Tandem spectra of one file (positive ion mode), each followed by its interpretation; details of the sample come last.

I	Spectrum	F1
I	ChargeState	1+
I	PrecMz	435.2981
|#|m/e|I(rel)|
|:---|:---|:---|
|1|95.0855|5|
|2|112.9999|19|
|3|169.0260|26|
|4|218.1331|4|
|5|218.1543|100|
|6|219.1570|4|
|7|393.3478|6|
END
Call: Ion formula probably C28H39N2O2+. This scan alone may not settle the call. Eluted at 7.9 min.
Annotated peaks: 95.0855 C7H11+ | 218.1543 C14H20NO+

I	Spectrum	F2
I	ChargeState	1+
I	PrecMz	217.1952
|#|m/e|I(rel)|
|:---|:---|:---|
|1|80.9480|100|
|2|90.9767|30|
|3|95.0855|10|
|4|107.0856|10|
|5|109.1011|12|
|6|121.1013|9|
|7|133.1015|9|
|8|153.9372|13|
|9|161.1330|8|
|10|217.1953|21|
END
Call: Ion formula probably C16H25+. The call may need more than this one scan. Some main peaks are unassigned, so the spectrum may be mixed. Eluted at 7.9 min.

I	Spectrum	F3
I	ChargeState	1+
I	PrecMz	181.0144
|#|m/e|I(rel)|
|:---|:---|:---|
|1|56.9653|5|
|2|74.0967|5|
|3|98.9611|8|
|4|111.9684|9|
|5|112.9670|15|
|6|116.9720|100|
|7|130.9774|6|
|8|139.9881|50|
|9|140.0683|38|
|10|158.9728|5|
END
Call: Reads as inorganic or metal-containing ion. Eluted at 8.0 min.

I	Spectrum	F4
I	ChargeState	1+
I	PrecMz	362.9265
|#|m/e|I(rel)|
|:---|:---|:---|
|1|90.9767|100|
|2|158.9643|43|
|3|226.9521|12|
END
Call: Reads as inorganic or metal-containing ion. Eluted at 8.0 min.

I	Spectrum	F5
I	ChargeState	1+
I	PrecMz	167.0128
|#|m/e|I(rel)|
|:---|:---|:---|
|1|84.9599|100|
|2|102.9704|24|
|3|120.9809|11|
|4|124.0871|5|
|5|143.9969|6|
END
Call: Reads as inorganic or metal-containing ion. Eluted at 7.9 min.

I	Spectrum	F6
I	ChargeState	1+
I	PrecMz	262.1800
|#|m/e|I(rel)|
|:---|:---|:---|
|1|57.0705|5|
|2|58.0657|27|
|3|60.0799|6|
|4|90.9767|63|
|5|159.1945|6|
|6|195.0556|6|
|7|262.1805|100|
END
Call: Ion formula probably C16H24NO2+. This scan alone may not settle the call. Eluted at 8.0 min.

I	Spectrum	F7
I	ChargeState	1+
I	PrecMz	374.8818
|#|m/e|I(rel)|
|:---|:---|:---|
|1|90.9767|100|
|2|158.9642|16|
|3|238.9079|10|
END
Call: Reads as inorganic or metal-containing ion. Eluted at 8.0 min.

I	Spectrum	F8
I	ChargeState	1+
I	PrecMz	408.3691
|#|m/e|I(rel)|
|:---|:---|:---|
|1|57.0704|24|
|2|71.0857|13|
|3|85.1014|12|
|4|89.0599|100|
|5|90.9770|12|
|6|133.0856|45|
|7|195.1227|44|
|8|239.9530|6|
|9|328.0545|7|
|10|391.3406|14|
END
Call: Tentatively 2-[2-[2-(2-tetradecoxyethoxy)ethoxy]ethoxy]ethanol, CCCCCCCCCCCCCCOCCOCCOCCOCCO or a related isomer (C22H46O5, [M+NH4]+). Class: Organooxygen compounds. Eluted at 7.9 min.
Annotated peaks: 57.0704 C4H9+ | 71.0857 C5H11+ | 85.1014 C6H13+ | 195.1227 C8H19O5+ | 391.3406 C22H47O5+ (NH3 lost)
Chance of each structure for C22H46O5 [M+NH4]+: 2-[2-[2-(2-tetradecoxyethoxy)ethoxy]ethoxy]ethanol, CCCCCCCCCCCCCCOCCOCCOCCOCCO 47% | not listed 53%
